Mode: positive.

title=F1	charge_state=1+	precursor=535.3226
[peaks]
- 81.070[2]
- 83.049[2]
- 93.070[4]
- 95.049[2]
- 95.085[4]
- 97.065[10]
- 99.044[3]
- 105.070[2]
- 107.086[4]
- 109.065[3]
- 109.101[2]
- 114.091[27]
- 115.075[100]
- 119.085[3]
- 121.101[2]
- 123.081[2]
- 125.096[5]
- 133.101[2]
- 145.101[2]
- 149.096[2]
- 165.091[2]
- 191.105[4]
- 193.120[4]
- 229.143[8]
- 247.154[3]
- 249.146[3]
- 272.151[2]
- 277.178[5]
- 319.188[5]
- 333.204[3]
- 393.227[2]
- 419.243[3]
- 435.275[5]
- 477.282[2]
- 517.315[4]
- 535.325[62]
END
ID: Tentative composition C28H48NaO8+. This scan alone may not settle the call. Retention time: 5.0 min.
Peak formulas, by exact mass: m/z 535.325 precursor; m/z 435.275 C25H39O6+; m/z 319.188 C17H28NaO4+; m/z 277.178 C15H26NaO3+; m/z 229.143 C12H21O4+; m/z 125.096 C8H13O+; m/z 115.075 C6H11O2+; m/z 97.065 C6H9O+

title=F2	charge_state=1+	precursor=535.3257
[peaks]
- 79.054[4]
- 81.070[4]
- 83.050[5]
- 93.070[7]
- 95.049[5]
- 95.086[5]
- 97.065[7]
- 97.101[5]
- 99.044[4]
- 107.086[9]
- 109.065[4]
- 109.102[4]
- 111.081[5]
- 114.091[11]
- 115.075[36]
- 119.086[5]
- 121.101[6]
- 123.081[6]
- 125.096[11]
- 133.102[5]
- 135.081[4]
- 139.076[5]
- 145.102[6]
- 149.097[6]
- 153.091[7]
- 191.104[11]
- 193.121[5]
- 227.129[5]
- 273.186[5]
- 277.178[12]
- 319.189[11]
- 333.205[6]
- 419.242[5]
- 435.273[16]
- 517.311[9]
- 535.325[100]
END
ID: Tentative composition C30H47O8+. This scan alone may not settle the call. Retention time: 5.0 min.
Candidates for C30H46O8 [M+H]+, with the chance of each: 0.10 Cucurbitacin H, CC1(C)C(=O)C(O)CC2C1=CCC1C2(C)C(=O)CC2(C)C(C(C)(O)C(=O)CC(O)C(C)(C)O)C(O)CC12C; 0.08 CC(C)(O)C(O)CC(=O)C(C)(O)C1C(O)CC2(C)C3CC=C4C(CC(=O)C(O)C4(C)C)C3(C)C(=O)CC12C; 0.82 none of these
Peak formulas, by exact mass: m/z 535.325 precursor; m/z 435.273 C25H39O6+; m/z 419.242 C24H35O6+; m/z 333.205 C20H29O4+; m/z 193.121 C12H17O2+; m/z 153.091 C9H13O2+; m/z 149.097 C10H13O+; m/z 145.102 C11H13+; m/z 139.076 C8H11O2+; m/z 135.081 C9H11O+; m/z 133.102 C10H13+; m/z 125.096 C8H13O+; m/z 123.081 C8H11O+; m/z 121.101 C9H13+; m/z 119.086 C9H11+; m/z 115.075 C6H11O2+; m/z 111.081 C7H11O+; m/z 109.102 C8H13+; m/z 109.065 C7H9O+; m/z 107.086 C8H11+; m/z 99.044 C5H7O2+; m/z 97.101 C7H13+; m/z 97.065 C6H9O+; m/z 95.086 C7H11+; m/z 95.049 C6H7O+; m/z 93.070 C7H9+; m/z 83.050 C5H7O+; m/z 81.070 C6H9+; m/z 79.054 C6H7+

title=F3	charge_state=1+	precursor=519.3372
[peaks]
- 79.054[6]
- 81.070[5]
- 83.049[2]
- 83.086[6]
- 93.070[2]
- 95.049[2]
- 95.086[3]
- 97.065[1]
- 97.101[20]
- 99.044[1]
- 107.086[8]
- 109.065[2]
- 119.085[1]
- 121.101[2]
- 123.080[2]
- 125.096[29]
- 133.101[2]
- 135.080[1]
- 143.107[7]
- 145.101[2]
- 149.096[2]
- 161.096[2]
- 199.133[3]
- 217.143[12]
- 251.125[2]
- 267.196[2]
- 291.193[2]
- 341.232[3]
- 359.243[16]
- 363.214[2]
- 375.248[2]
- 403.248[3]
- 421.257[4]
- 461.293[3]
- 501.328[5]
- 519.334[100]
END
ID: Losses from the precursor: H2O to 501.328. Low-mass fragments fit 149.096 C10H13O+, 145.101 C11H13+, 143.107 C8H15O2+, 133.101 C10H13+, 125.096 C8H13O+, 123.080 C8H11O+, 121.101 C9H13+, 109.065 C7H9O+, 107.086 C8H11+, 97.101 C7H13+, 97.065 C6H9O+, 95.086 C7H11+, 95.049 C6H7O+, 93.070 C7H9+, 83.086 C6H11+, 83.049 C5H7O+, 81.070 C6H9+, 79.054 C6H7+. Retention time: 4.9 min.

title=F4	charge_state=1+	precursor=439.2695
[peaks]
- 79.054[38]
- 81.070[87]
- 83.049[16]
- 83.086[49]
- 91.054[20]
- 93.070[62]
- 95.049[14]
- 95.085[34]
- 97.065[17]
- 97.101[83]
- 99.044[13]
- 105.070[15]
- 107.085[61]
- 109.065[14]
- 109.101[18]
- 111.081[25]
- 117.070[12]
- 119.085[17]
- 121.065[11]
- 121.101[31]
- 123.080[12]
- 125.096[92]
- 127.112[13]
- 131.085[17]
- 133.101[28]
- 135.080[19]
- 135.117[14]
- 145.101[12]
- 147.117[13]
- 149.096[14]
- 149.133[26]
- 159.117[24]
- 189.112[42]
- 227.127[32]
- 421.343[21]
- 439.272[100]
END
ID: Tentative formulas, best first: C24H39O7+ (96% of fragment height). If right, neutral C24H38O7, [M+H]+. Under C24H39O7+: peaks explained: 227.127 C12H19O4+, 189.112 C9H17O4+, 159.117 C12H15+, 149.133 C11H17+, 149.096 C10H13O+, 147.117 C11H15+, 145.101 C11H13+, 135.117 C10H15+, 135.080 C9H11O+, 133.101 C10H13+, 131.085 C10H11+, 127.112 C8H15O+, 125.096 C8H13O+, 123.080 C8H11O+, 121.101 C9H13+, 121.065 C8H9O+, 119.085 C9H11+, 117.070 C9H9+, 111.081 C7H11O+, 109.101 C8H13+, 109.065 C7H9O+, 107.085 C8H11+, 105.070 C8H9+, 99.044 C5H7O2+, 97.101 C7H13+, 97.065 C6H9O+, 95.085 C7H11+, 95.049 C6H7O+, 93.070 C7H9+, 91.054 C7H7+, 83.086 C6H11+, 83.049 C5H7O+, 81.070 C6H9+, 79.054 C6H7+. Retention time: 4.9 min.

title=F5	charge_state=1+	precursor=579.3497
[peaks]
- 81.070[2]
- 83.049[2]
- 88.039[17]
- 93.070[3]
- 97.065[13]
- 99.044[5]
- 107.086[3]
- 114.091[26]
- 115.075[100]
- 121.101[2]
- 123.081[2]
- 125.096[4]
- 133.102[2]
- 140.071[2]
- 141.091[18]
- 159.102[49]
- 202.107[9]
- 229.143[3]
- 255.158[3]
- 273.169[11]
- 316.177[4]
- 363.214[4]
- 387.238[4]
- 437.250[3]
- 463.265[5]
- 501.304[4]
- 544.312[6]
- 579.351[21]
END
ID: Tentative formulas, best first: C27H51N2O11+ (100% of fragment height). Low-mass fragments fit 159.102 C8H15O3+, 141.091 C8H13O2+, 115.075 C6H11O2+, 114.091 C6H12NO+, 97.065 C6H9O+, 88.039 C3H6NO2+. Retention time: 5.0 min.

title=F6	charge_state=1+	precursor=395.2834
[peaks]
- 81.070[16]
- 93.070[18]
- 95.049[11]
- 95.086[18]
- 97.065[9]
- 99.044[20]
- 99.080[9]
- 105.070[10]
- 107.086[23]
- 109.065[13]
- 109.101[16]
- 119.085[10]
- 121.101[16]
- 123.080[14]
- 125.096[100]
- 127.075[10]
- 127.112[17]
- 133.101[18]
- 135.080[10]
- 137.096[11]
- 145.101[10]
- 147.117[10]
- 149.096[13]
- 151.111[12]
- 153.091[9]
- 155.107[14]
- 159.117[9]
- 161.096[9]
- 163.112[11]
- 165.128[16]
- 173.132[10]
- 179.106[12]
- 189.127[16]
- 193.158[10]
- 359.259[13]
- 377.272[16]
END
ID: Losses from the precursor: H2O to 377.272. Low-mass fragments fit 173.132 C13H17+, 165.128 C11H17O+, 163.112 C11H15O+, 159.117 C12H15+, 155.107 C9H15O2+, 153.091 C9H13O2+, 149.096 C10H13O+, 147.117 C11H15+, 145.101 C11H13+, 135.080 C9H11O+, 133.101 C10H13+, 127.112 C8H15O+, 127.075 C7H11O2+, 125.096 C8H13O+, 123.080 C8H11O+, 121.101 C9H13+, 119.085 C9H11+, 109.101 C8H13+, 109.065 C7H9O+, 107.086 C8H11+, 105.070 C8H9+, 99.080 C6H11O+, 99.044 C5H7O2+, 97.065 C6H9O+, 95.086 C7H11+, 95.049 C6H7O+, 93.070 C7H9+, 81.070 C6H9+. Retention time: 4.9 min.

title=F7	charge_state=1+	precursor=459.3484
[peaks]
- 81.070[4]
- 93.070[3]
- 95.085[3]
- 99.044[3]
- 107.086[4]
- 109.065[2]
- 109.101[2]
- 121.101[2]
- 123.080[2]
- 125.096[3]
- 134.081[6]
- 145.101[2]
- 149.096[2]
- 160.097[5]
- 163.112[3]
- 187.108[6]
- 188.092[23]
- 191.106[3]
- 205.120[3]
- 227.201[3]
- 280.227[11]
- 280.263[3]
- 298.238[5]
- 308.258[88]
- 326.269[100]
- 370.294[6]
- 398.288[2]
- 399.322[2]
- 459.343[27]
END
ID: Low-mass fragments fit 160.097 C7H14NO3+, 134.081 C5H12NO3+. Retention time: 5.0 min.

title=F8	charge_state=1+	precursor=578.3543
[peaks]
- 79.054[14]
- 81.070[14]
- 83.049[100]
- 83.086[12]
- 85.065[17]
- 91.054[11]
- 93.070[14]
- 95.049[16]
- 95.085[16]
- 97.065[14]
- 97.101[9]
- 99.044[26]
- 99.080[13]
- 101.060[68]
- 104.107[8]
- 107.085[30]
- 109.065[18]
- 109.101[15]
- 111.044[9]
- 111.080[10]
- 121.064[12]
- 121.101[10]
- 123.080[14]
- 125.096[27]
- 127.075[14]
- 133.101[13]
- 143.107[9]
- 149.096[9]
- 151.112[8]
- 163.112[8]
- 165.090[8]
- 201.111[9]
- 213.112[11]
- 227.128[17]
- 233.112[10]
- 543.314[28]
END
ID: Tentative composition C28H52NO11+. Retention time: 4.9 min.
Peak formulas, by exact mass: m/z 543.314 C28H47O10+ (loss of H2O + NH3); m/z 227.128 C12H19O4+; m/z 213.112 C11H17O4+; m/z 165.090 C10H13O2+; m/z 163.112 C11H15O+; m/z 151.112 C10H15O+; m/z 149.096 C10H13O+; m/z 143.107 C8H15O2+; m/z 133.101 C10H13+; m/z 127.075 C7H11O2+; m/z 125.096 C8H13O+; m/z 123.080 C8H11O+; m/z 121.101 C9H13+; m/z 121.064 C8H9O+; m/z 111.080 C7H11O+; m/z 111.044 C6H7O2+; m/z 109.101 C8H13+; m/z 109.065 C7H9O+; m/z 107.085 C8H11+; m/z 101.060 C5H9O2+; m/z 99.080 C6H11O+; m/z 99.044 C5H7O2+; m/z 97.101 C7H13+; m/z 97.065 C6H9O+; m/z 95.085 C7H11+; m/z 95.049 C6H7O+; m/z 93.070 C7H9+; m/z 91.054 C7H7+; m/z 85.065 C5H9O+; m/z 83.086 C6H11+; m/z 83.049 C5H7O+; m/z 81.070 C6H9+; m/z 79.054 C6H7+

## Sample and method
Study organism: Homo sapiens
Acquired on: Q Exactive
Setting: house
Material: surface swab
Extract: ethanol
Title: Homechem LCMS data
Repository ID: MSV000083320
